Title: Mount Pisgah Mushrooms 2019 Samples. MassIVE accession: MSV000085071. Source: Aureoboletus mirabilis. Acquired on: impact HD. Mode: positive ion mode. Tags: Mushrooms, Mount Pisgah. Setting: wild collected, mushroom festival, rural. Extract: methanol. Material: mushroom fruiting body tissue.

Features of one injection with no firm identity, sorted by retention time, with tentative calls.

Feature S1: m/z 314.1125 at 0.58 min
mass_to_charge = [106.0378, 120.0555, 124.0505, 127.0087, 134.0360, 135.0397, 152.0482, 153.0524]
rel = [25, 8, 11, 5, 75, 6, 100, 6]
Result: Low-mass fragments fit 124.0505 C5H6N3O+, 120.0555 C6H6N3+. Formula: undetermined. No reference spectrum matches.

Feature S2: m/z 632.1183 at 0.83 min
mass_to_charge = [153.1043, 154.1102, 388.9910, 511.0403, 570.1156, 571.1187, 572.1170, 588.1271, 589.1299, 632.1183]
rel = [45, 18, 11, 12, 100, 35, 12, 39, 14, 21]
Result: Mass differences fit CO2 to 588.1271. Candidate ion formulas, none certain: C20H31N3O16PS+ (95% of fragment height). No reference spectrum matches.

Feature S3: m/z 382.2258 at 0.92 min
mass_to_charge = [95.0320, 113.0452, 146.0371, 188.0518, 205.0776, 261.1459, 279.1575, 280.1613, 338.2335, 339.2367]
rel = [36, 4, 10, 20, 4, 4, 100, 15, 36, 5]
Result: Tentative composition C20H32NO6+.

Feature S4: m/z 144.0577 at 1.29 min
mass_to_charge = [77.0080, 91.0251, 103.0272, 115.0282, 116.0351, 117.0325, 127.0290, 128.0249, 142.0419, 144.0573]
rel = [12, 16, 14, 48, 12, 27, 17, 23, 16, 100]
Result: Formula: undetermined. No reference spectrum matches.

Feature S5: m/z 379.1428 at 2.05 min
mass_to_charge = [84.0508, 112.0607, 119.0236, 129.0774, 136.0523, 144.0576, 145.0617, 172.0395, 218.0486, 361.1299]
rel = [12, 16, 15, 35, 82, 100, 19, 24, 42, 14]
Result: Tentative composition C19H24ClN2O4+. Estimated probability 0.51.
Peaks: 136.0523 C5H11ClNO+; 144.0576 C7H11ClN+; 172.0395 C10H6NO2+; 218.0486 C13H11ClO+•; 361.1299 C19H22ClN2O3+ loss of H2O

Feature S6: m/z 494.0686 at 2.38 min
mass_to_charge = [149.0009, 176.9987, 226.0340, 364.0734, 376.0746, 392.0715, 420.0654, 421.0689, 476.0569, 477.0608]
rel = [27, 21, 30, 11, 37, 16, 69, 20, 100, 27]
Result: Mass differences fit H2O to 476.0569, C2H2O3 to 420.0654. Candidate ion formulas, none certain: C17H15F3N3O11+ (91% of fragment height). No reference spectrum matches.

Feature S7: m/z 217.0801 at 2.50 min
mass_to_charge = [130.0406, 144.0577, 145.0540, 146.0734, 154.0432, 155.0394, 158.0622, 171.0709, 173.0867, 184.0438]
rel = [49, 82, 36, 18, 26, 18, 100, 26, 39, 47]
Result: Formula: undetermined. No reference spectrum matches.

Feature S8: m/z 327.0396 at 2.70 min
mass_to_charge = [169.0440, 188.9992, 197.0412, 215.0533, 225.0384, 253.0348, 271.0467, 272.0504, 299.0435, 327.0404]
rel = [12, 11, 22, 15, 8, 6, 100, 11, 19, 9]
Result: Mass differences fit CO to 299.0435. Formula: undetermined. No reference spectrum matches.

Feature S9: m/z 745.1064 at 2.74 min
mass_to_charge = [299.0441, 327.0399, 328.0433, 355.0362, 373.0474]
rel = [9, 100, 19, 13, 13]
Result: Candidate ion formulas, none certain: C24H29N2O25+ (100% of fragment height). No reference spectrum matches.

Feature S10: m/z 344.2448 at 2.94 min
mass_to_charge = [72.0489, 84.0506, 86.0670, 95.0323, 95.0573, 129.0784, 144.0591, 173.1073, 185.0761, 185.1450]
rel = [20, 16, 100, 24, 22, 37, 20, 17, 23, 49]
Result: Low-mass fragments fit 173.1073 C11H13N2+. Formula: undetermined. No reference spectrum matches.

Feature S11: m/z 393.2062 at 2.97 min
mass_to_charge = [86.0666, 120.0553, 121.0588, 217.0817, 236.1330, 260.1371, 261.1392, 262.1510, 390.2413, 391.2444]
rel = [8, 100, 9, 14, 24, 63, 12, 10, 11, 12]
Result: Low-mass fragments fit 120.0553 C6H6N3+. Formula: undetermined. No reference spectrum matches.

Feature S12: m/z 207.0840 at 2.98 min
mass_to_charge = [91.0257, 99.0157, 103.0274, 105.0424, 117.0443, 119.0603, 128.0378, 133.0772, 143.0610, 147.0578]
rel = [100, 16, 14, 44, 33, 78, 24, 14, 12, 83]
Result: Formula: undetermined. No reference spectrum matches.

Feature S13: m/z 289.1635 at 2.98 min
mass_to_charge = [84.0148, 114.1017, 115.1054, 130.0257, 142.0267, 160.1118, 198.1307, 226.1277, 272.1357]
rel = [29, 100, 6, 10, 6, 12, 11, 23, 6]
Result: Low-mass fragments fit 160.1118 C11H14N+, 114.1017 C5H12N3+. Formula: undetermined. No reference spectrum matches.

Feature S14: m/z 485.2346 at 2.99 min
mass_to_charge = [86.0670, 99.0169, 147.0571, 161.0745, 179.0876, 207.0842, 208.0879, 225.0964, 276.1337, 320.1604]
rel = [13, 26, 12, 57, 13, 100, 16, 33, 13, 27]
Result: Formula: undetermined. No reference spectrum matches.

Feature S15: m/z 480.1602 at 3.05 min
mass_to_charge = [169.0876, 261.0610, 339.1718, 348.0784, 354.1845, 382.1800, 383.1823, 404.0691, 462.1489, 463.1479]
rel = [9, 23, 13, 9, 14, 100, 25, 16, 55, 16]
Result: Mass differences fit H2O to 462.1489. Formula: undetermined. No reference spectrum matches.

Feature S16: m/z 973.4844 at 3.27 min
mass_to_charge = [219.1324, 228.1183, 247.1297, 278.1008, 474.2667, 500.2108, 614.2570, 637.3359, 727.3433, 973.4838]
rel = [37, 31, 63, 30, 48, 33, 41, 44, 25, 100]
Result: Formula: undetermined. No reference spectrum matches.

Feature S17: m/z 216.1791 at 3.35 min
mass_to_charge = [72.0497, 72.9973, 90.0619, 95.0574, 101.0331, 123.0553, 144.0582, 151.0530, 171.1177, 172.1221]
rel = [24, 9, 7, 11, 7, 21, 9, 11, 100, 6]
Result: Formula: undetermined. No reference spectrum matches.

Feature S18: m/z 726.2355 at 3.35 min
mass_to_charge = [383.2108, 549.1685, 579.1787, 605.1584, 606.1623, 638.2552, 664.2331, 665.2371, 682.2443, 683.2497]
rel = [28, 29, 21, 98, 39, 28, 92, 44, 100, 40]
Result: Mass differences fit CO2 to 682.2443. Formula: undetermined. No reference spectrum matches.

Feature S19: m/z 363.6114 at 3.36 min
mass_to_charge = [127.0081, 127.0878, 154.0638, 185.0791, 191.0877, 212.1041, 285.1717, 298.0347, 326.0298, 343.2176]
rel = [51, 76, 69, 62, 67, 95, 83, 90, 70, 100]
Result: Formula: undetermined. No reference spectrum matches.

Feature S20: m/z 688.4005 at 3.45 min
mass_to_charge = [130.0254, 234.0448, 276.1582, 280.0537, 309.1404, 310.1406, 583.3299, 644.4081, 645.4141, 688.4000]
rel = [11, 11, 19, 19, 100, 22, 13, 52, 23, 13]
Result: Mass differences fit CO2 to 644.4081. Candidate ion formulas, none certain: C37H58N3O7S+ (83% of fragment height). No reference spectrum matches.

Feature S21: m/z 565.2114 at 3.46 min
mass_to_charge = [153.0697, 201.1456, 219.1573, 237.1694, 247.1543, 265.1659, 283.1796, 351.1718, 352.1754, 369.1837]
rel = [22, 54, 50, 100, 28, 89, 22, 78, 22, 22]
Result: Formula: undetermined. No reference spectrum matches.

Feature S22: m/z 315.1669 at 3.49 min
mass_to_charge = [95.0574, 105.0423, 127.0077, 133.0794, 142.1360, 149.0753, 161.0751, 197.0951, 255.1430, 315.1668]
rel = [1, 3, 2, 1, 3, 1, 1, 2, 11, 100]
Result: Formula: undetermined. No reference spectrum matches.

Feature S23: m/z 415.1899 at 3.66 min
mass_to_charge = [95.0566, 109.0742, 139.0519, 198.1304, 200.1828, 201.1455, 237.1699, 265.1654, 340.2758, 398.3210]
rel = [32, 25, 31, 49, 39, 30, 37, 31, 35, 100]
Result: Formula: undetermined. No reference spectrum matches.

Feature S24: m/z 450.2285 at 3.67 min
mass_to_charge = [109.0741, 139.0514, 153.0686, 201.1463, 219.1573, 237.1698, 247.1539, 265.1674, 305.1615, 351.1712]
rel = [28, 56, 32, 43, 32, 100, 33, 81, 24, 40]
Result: Formula: undetermined. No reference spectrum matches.

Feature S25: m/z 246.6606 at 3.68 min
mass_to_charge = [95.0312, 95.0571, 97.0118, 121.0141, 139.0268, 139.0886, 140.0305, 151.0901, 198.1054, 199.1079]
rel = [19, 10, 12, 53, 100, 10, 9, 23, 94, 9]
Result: Formula: undetermined. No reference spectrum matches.

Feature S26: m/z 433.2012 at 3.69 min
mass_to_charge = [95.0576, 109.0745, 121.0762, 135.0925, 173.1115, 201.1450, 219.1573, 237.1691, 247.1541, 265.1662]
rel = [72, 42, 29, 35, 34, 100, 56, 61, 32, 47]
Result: Low-mass fragments fit 121.0762 C7H9N2+. Formula: undetermined. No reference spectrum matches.

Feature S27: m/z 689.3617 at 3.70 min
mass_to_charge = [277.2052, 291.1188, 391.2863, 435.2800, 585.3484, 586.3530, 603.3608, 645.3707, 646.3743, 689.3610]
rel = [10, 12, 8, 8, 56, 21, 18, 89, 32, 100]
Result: Tentative composition C30H50N8NaO9+. Estimated probability 0.60.
Peaks: 645.3707 C29H50N8NaO7+ loss of CO2; 689.3610 precursor

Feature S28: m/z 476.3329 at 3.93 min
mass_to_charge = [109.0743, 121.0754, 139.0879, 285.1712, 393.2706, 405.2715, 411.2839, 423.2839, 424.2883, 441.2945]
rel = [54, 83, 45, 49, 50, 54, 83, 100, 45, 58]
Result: Mass differences fit H2O + NH3 to 441.2945. Low-mass fragments fit 121.0754 C7H9N2+. Formula: undetermined. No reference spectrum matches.

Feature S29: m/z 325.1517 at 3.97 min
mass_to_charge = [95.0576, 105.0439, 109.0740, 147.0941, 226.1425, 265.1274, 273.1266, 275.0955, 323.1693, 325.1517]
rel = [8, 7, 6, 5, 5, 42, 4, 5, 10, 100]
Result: Low-mass fragments fit 105.0439 C6H5N2+. Formula: undetermined. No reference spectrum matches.

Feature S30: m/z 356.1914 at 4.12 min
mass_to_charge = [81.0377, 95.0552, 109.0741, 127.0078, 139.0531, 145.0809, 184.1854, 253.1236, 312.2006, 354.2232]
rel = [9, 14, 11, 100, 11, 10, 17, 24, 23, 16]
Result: Mass differences fit CO2 to 312.2006. Formula: undetermined. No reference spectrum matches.

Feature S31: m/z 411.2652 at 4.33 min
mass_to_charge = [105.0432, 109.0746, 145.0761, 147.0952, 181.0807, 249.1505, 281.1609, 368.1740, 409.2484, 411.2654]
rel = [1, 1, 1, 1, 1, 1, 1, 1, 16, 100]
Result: Candidate ion formulas, none certain: C25H35N2O3+ (40% of fragment height). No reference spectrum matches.

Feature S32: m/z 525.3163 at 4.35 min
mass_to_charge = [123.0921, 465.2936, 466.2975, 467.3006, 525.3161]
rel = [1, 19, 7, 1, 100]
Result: Mass differences fit C2H4O2 to 465.2936. Low-mass fragments fit 123.0921 C7H11N2+. Formula: undetermined. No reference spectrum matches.

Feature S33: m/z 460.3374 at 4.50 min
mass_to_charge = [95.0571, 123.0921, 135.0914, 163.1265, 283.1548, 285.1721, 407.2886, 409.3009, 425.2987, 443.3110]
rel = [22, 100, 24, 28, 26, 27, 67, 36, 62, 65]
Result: Mass differences fit NH3 to 443.3110, H2O + NH3 to 425.2987. Low-mass fragments fit 135.0914 C8H11N2+, 123.0921 C7H11N2+. Formula: undetermined. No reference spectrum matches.

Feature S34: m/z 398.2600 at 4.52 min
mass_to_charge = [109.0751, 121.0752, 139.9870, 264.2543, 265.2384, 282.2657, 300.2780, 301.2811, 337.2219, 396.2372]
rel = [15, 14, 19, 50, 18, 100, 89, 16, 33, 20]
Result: Low-mass fragments fit 121.0752 C7H9N2+. Formula: undetermined. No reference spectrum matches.
